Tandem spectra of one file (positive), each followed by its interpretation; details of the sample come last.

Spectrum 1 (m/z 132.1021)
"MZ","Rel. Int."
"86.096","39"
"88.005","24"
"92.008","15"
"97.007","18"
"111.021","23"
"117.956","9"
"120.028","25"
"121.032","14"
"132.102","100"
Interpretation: C6H14NO2+; most likely C6H13NO2 as [M+H]+. No structure assigned. Eluted at 587 s.

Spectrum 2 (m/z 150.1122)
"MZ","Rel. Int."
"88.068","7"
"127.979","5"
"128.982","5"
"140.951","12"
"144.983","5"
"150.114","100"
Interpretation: Tentative composition C6H16NO3+. Eluted at 588 s.

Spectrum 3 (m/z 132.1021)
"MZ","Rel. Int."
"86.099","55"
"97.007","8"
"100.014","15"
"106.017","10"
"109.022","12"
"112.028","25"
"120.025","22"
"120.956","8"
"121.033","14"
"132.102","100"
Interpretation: Composition C6H14NO2+; not identified further. Eluted at 591 s.

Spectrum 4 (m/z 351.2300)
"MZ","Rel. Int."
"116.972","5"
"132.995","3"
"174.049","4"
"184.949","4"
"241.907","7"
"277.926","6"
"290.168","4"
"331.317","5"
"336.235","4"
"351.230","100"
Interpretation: Composition C22H32NaO2+; not identified further. This ion alone may not settle the call. Eluted at 604 s.

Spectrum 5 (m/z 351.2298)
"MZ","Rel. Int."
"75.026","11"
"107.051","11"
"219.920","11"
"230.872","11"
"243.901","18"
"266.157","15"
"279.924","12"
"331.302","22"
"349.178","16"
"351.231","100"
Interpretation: Tentative composition C22H32NaO2+. This ion alone may not settle the call. Some main peaks are unassigned, so the spectrum may be mixed. Eluted at 605 s.

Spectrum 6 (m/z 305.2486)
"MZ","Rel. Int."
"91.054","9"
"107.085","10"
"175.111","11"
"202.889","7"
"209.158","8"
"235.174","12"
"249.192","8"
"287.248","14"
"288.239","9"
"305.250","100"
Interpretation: Tentative composition C20H33O2+. Eluted at 607 s.

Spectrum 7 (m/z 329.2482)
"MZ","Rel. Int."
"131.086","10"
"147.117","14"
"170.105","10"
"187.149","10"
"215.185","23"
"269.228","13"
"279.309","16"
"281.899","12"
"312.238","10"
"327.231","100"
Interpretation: Tentative composition C22H33O2+. Eluted at 607 s.

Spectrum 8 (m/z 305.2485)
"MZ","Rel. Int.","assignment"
"93.071","5","C7H9+"
"107.085","6","C8H11+"
"119.084","9","C9H11+"
"137.131","7",""
"149.098","5",""
"163.150","5","C12H19+"
"221.154","6","C14H21O2+ (loss of C6H12)"
"269.227","6","C20H29+ (loss of 2 H2O)"
"287.237","20","C20H31O+ (loss of H2O)"
"305.248","100","C20H33O2+ (precursor)"
Interpretation: A weak lead: FA 20:4, C20H32O2, [M+H]+. Eluted at 609 s.

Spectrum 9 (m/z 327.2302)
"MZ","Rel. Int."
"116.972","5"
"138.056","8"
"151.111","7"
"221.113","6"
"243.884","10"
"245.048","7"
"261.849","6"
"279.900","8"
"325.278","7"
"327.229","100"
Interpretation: Composition C20H32NaO2+; not identified further. This ion alone may not settle the call. Eluted at 609 s.

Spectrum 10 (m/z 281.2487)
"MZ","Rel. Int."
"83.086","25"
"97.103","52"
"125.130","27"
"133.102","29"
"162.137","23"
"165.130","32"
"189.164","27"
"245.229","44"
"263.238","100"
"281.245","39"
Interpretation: Composition C18H33O2+; not identified further. Eluted at 612 s.

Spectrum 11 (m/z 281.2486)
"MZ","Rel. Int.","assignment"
"83.085","25","C6H11+"
"95.087","19","C7H11+"
"97.100","35","C7H13+"
"111.120","23",""
"153.126","18",""
"161.136","19",""
"211.169","19","C13H23O2+ (loss of C5H10)"
"245.225","36",""
"263.236","100","C18H31O+ (loss of H2O)"
"281.246","39","C18H33O2+ (precursor)"
Interpretation: Composition C18H33O2+; not identified further. Eluted at 615 s.

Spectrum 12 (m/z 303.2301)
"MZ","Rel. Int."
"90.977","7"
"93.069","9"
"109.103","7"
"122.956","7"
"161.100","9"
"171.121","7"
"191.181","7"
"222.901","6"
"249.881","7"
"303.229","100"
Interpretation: Composition C18H32NaO2+; not identified further. This ion alone may not settle the call. Eluted at 615 s.

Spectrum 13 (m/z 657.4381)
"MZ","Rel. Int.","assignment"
"163.112","39","C11H15O+"
"219.174","22","C15H23O+"
"259.170","44","C17H23O2+"
"267.125","70","C14H19O5+"
"323.186","79","C18H27O5+"
"489.242","28",""
"490.257","30",""
"527.303","42","C31H43O7+"
"545.313","100","C31H45O8+"
"546.313","29",""
Interpretation: [M+H]+ of C39H60O8; a weak lead is CC(C)(C)c1cc(CCC(=O)OCC(CO)(CO)COC(=O)CCc2cc(C(C)(C)C)c(O)c(C(C)(C)C)c2)cc(C(C)(C)C)c1O or something close to it. Likely class: Benzene and substituted derivatives. Eluted at 623 s.
Candidates for C39H60O8 [M+H]+, with the chance of each: 0.35 CC(C)(C)c1cc(CCC(=O)OCC(CO)(CO)COC(=O)CCc2cc(C(C)(C)C)c(O)c(C(C)(C)C)c2)cc(C(C)(C)C)c1O | 0.04 CC(C)(C)c1cc(CCC(=O)OCC(C)(COC(=O)CCc2cc(C(C)(C)C)c(O)c(C(C)(C)C)c2)C(O)O)cc(C(C)(C)C)c1O | 0.61 something else

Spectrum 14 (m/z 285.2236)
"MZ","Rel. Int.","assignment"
"119.087","43","C9H11+"
"161.096","100","C11H13O+"
"162.099","28",""
"175.147","77","C13H19+"
"177.165","45","C13H21+"
"185.131","23",""
"211.151","31",""
"261.898","27",""
"279.906","24",""
"285.227","48",""
Interpretation: Tentative composition C20H29O+. Eluted at 626 s.

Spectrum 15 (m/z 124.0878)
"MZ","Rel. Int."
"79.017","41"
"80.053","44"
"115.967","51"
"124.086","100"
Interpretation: Tentative composition C6H10N3+. This scan alone may not settle the call. Eluted at 626 s.

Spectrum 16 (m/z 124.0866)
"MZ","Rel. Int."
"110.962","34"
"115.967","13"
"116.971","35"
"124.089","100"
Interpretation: Tentative composition C6H10N3+. Eluted at 627 s.

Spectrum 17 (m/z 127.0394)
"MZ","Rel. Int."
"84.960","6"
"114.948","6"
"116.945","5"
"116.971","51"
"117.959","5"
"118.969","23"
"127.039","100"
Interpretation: Reads as inorganic or metal-containing ion. Eluted at 629 s.

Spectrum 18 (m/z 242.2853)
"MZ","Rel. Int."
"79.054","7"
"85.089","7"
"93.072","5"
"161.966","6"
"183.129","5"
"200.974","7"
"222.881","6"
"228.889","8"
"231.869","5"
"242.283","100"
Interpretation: Tentative composition C16H36N+. This scan alone may not settle the call. Eluted at 632 s.

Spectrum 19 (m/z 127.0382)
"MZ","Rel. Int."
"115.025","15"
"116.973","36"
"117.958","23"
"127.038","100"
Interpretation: Tentative composition C6H7O3+. This scan alone may not settle the call. Eluted at 634 s.

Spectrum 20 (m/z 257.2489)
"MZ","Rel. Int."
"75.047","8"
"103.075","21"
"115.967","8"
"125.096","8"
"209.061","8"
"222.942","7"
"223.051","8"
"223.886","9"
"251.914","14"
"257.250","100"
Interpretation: C16H33O2+; most likely C16H32O2 as [M+H]+. No structure assigned. Eluted at 639 s.

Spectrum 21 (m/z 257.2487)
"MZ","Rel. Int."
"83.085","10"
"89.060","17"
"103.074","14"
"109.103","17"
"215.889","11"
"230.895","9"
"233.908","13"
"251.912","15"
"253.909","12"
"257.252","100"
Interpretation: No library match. No confident formula. Low-mass fragments fit 89.060 C4H9O2+, 83.085 C6H11+. Commonly read as 89.060 (polyethylene glycol unit), though other structures fit. Eluted at 640 s.

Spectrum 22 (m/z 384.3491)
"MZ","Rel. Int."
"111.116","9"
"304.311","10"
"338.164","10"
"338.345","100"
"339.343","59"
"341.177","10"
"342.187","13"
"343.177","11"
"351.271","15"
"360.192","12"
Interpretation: Tentative composition C23H46NO3+. Eluted at 647 s.

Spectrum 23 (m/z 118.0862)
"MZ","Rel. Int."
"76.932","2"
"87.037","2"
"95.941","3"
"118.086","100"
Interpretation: Composition C5H12NO2+; not identified further. Eluted at 648 s.

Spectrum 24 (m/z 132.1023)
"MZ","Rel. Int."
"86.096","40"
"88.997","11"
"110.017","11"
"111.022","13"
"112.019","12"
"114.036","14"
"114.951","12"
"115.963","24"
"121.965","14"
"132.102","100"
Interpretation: C6H14NO2+; most likely C6H13NO2 as [M+H]+. No structure assigned. Eluted at 648 s.

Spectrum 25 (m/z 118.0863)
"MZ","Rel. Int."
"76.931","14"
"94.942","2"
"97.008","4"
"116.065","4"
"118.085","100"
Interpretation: Composition C5H12NO2+; not identified further. Eluted at 649 s.

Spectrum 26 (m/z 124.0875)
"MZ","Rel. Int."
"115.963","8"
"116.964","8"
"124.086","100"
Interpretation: Tentative composition C6H10N3+. This scan alone may not settle the call. Eluted at 658 s.

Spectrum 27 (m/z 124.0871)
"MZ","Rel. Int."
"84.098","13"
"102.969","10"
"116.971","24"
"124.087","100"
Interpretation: Tentative composition C6H10N3+. Eluted at 659 s.

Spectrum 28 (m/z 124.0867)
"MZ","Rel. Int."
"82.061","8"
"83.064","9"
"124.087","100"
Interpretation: Composition C6H10N3+; not identified further. This scan alone may not settle the call. Eluted at 660 s.

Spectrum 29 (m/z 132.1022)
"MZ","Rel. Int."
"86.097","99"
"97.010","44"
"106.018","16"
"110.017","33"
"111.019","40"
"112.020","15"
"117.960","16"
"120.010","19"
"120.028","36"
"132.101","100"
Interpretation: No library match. No confident formula. Neutral losses: CH2O2 to 86.097. Low-mass fragments fit 86.097 C5H12N+. Commonly read as 86.097 (leucine or isoleucine immonium), though other structures fit. Eluted at 662 s.

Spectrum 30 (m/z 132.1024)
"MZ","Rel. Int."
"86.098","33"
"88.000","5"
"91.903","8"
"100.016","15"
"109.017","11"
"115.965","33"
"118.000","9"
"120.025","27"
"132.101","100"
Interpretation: Composition C6H14NO2+; not identified further. Eluted at 664 s.

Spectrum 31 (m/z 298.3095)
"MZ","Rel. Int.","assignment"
"84.079","4",""
"256.264","100","C16H34NO+ (loss of C3H6)"
"257.266","25",""
Interpretation: C19H40NO+; most likely C19H39NO as [M+H]+. No structure assigned. Eluted at 665 s.

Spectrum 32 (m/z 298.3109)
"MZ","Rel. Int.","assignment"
"256.265","100","C16H34NO+ (loss of C3H6)"
"257.270","13",""
"298.313","12","C19H40NO+ (precursor)"
Interpretation: C19H40NO+; most likely C19H39NO as [M+H]+. No structure assigned. Likely class: Fatty Acyls. This scan alone may not settle the call. Eluted at 667 s.
Candidates for C19H39NO [M+H]+, with the chance of each: 0.14 Hexadecanoic acid propylamide, CCCCCCCCCCCCCCCC(=O)NCCC | 0.08 Palmitoylisopropylamide, CCCCCCCCCCCCCCCC(=O)NC(C)C | 0.78 something else

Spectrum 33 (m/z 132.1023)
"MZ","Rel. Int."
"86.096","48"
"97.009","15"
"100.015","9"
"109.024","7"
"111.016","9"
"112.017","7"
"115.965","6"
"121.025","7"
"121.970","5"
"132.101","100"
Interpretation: C6H14NO2+; most likely C6H13NO2 as [M+H]+. No structure assigned. Eluted at 670 s.

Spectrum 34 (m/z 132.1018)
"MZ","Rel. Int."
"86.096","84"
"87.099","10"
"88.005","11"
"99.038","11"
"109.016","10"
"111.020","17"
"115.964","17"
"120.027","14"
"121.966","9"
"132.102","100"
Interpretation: C6H14NO2+; most likely C6H13NO2 as [M+H]+. No structure assigned. Eluted at 674 s.

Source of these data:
Organism: Mus musculus
Instrument: Bruker impact HD (Q-TOF)
Preparation in this study: Untargeted LC-MS/MS on a Bruker impact HD Q-TOF of extracts from maternal and fetal tissues, serum, urine, feces and cecal content.
Run details: time: embryonic day 17.5; material: maternal liver
Study: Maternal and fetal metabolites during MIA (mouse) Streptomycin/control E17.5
